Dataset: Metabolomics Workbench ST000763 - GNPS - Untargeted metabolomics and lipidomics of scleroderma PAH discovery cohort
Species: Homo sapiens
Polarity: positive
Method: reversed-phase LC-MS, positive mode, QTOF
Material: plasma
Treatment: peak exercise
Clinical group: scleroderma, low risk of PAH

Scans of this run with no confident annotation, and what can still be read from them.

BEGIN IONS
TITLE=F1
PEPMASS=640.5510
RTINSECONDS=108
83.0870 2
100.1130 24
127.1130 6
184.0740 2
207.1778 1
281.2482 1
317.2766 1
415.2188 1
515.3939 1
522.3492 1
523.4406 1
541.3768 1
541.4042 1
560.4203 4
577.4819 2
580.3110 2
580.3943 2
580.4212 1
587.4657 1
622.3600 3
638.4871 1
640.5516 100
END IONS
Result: Ion formula probably C38H74NO6+.
Peak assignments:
640.5516 C38H74NO6+ precursor
577.4819 C36H65O5+ (C2H9NO lost)
281.2482 C18H33O2+

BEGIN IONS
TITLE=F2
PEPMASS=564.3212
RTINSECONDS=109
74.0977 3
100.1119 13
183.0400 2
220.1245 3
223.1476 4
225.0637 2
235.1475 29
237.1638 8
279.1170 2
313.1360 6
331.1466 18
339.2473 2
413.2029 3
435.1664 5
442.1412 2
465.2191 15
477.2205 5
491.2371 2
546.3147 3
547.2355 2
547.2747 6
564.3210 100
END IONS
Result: Losses from the precursor: H2O to 546.3147. Low-mass fragments fit 100.1119 C6H14N+. No formula scored well. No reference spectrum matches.

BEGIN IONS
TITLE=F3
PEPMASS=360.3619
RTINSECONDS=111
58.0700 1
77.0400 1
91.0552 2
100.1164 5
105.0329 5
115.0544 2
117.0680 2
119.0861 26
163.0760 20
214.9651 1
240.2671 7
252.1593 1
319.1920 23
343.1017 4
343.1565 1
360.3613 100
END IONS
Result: [M]+ of C25H46N; a weak lead is (4-ethylphenyl)methyl-dimethyl-tetradecylazanium, CCCCCCCCCCCCCC[N+](C)(C)Cc1ccc(CC)cc1 or something close to it.

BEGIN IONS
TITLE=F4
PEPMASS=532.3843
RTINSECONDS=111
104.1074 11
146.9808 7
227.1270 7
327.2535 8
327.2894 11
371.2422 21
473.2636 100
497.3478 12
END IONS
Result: Ion formula probably C28H54NO8+. This spectrum alone may not be enough to confirm it.

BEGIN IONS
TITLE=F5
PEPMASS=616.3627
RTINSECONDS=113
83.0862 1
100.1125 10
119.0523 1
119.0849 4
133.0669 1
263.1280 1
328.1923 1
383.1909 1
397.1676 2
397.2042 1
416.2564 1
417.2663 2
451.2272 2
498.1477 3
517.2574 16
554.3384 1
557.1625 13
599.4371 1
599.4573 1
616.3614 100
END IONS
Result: Low-mass fragments fit 100.1125 C6H14N+, 83.0862 C6H11+. No formula scored well. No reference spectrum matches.

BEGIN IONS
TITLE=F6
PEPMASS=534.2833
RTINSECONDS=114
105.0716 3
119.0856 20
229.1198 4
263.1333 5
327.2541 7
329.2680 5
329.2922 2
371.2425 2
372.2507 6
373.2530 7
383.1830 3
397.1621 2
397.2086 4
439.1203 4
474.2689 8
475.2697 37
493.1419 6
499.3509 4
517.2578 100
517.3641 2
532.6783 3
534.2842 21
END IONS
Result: Losses from the precursor: NH3 to 517.2578. Low-mass fragments fit 119.0856 C9H11+. Ranked ion formulas (unconfirmed): C25H45NO9P+ (score 0.48, explains 76%). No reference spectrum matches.

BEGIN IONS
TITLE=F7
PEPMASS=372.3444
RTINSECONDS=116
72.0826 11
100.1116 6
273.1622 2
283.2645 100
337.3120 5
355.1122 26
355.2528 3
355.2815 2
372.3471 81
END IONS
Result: Ion formula probably C22H46NO3+. This scan alone may not settle the call.
Chance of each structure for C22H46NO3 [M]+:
2-hexadecanoyloxyethyl-(2-hydroxyethyl)-dimethylazanium, CCCCCCCCCCCCCCCC(=O)OCC[N+](C)(C)CCO, p=0.23
none of these, p=0.77
Peak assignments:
372.3471 C22H46NO3+ precursor
337.3120 C22H41O2+ (H2O + NH3 lost)
283.2645 C18H35O2+ (C4H11NO lost)
100.1116 C6H14N+

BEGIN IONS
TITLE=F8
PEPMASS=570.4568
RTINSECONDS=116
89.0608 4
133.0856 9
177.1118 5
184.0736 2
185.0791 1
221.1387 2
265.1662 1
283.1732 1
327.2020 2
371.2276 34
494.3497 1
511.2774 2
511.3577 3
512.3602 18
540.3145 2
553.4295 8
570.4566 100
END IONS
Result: Ion C29H64NO9+, likely [M+NH4]+ of C29H60O9; structure open.
Chance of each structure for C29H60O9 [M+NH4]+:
CCCCCCCCCCCC(C)OCCOCCOCCOCCOCCOCCOCCOCCO, p=0.27
CCCCCCCCCCCCCOCCOCCOCCOCCOCCOCCOCCOCCO, p=0.14
CC(C)CCCCCCCCCCOCCOCCOCCOCCOCCOCCOCCOCCO, p=0.05
none of these, p=0.54
Peak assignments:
570.4566 C29H64NO9+ precursor
553.4295 C29H61O9+ (NH3 lost)
371.2276 C16H35O9+
327.2020 C14H31O8+
221.1387 C10H21O5+
177.1118 C8H17O4+
133.0856 C6H13O3+
89.0608 C4H9O2+

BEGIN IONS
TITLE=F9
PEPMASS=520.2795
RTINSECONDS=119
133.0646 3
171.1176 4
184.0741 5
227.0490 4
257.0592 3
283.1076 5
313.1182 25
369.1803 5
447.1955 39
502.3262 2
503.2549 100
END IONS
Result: Losses from the precursor: NH3 to 503.2549. Ranked ion formulas (unconfirmed): C25H43N3NaO5S+ (score 0.09, explains 96%). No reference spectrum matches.

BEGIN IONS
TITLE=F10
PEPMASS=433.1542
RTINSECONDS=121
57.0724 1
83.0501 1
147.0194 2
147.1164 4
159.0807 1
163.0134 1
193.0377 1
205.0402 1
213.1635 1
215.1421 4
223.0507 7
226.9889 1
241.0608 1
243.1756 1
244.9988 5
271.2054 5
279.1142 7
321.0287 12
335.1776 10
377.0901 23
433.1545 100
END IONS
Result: Losses from the precursor: H3PO4 to 335.1776. Low-mass fragments fit 147.1164 C11H15+. No formula scored well. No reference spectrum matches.

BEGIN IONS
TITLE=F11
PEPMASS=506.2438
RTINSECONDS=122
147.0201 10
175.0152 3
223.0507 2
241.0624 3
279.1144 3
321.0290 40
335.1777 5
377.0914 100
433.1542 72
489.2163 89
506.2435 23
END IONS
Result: Ion C23H42NO7P2+, likely [M+NH4]+ of C23H38O7P2; structure open.
Chance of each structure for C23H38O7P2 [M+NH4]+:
CC(C)(C)c1cc(C(C)(C)C)c(OP2OCC3(CO2)COP(=O)(O)OC3)c(C(C)(C)C)c1 (in silico), p=0.18
none of these, p=0.82
Peak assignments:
506.2435 C23H42NO7P2+ precursor
489.2163 C23H39O7P2+ (NH3 lost)
433.1542 C19H31O7P2+ (C4H11N lost)
377.0914 C15H23O7P2+
335.1777 C19H28O3P+
321.0290 C11H15O7P2+
147.0201 C5H8O3P+

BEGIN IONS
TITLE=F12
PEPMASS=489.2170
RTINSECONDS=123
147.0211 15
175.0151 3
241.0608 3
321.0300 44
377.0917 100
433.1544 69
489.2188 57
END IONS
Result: Ion formula probably C23H39O7P2+. This ion alone may not settle the call.
Peak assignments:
489.2188 C23H39O7P2+ precursor
433.1544 C19H31O7P2+ (C4H8 lost)
377.0917 C15H23O7P2+
321.0300 C11H15O7P2+
147.0211 C5H8O3P+

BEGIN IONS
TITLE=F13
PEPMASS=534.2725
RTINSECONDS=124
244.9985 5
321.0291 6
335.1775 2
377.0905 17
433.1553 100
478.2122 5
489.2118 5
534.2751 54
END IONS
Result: Ranked ion formulas (unconfirmed): C29H41KN3O4+ (score 0.75, explains 92%); C25H44NO9S+ (score 0.18, explains 92%). If right, neutral C29H41N3O4, [M+K]+. Under C29H41KN3O4+: peaks explained: 478.2122 C25H33KN3O4+, 433.1553 C23H26KN2O4+, 377.0905 C19H18KN2O4+, 321.0291 C15H10KN2O4+. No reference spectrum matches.

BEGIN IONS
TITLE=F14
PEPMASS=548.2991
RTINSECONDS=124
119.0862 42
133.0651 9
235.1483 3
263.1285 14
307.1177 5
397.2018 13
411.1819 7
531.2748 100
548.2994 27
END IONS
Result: Ion C33H42NO6+, likely [M+NH4]+ of C33H38O6; structure open.
Peak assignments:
548.2994 C33H42NO6+ precursor
531.2748 C33H39O6+ (NH3 lost)
411.1819 C24H27O6+
397.2018 C24H29O5+
307.1177 C16H19O6+
263.1285 C15H19O4+
133.0651 C9H9O+
119.0862 C9H11+

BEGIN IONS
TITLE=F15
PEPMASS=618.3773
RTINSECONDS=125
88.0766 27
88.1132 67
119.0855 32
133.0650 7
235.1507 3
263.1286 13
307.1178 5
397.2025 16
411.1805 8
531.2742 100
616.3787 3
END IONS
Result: Low-mass fragments fit 119.0855 C9H11+, 88.1132 C5H14N+, 88.0766 C4H10NO+. Ranked ion formulas (unconfirmed): C38H52NO6+ (score 0.20, explains 93%). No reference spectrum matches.

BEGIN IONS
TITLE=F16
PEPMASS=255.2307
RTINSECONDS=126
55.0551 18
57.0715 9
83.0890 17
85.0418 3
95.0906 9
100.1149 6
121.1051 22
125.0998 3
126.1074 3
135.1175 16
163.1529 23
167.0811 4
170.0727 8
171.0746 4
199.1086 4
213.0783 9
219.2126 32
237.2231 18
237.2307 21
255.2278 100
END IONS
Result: Low-mass fragments fit 55.0551 C4H7+. No formula scored well. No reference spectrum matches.

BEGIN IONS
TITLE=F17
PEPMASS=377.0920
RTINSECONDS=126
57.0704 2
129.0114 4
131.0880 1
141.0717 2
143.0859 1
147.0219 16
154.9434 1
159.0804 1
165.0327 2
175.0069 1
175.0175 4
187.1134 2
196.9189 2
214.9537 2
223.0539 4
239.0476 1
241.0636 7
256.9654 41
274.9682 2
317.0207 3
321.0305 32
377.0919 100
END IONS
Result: Reads as iron adduct ion (FeC17H23NO5+).

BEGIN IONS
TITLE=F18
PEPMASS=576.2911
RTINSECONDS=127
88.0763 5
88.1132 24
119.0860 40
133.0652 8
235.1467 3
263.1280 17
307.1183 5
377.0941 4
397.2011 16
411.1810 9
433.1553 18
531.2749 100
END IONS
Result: Low-mass fragments fit 119.0860 C9H11+, 88.1132 C5H14N+, 88.0763 C4H10NO+. No formula scored well. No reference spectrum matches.

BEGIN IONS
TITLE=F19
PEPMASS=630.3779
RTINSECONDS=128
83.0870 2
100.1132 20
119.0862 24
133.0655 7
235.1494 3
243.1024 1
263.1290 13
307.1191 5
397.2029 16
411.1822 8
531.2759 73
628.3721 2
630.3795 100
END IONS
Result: Low-mass fragments fit 119.0862 C9H11+, 100.1132 C6H14N+. Ranked ion formulas (unconfirmed): C39H52NO6+ (score 0.19, explains 93%). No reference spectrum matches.

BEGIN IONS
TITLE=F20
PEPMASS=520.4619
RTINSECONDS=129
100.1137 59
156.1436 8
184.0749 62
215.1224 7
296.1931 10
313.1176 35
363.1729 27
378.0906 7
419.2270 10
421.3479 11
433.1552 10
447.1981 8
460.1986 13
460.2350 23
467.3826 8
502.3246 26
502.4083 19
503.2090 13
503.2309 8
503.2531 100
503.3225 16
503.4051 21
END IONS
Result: No formula scored well. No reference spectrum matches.

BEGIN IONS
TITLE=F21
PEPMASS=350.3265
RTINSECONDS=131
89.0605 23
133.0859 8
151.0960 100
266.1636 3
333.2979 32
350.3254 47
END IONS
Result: [M+NH4]+ of C19H40O4; a weak lead is 2-[2-(2-tridecoxyethoxy)ethoxy]ethanol, CCCCCCCCCCCCCOCCOCCOCCO or something close to it. Likely class: Organooxygen compounds.
Chance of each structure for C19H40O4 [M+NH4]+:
2-[2-(2-tridecoxyethoxy)ethoxy]ethanol, CCCCCCCCCCCCCOCCOCCOCCO, p=0.51
none of these, p=0.49
Peak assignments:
350.3254 C19H44NO4+ precursor
151.0960 C6H15O4+

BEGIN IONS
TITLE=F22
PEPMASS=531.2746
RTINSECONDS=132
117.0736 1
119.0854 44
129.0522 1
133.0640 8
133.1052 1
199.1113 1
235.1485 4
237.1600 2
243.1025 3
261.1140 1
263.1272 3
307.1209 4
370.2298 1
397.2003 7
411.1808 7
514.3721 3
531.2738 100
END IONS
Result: Ion formula probably C33H39O6+. This ion alone may not settle the call.
Peak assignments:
531.2738 C33H39O6+ precursor
411.1808 C24H27O6+
397.2003 C24H29O5+
263.1272 C15H19O4+
243.1025 C15H15O3+
235.1485 C18H19+
133.0640 C9H9O+
119.0854 C9H11+
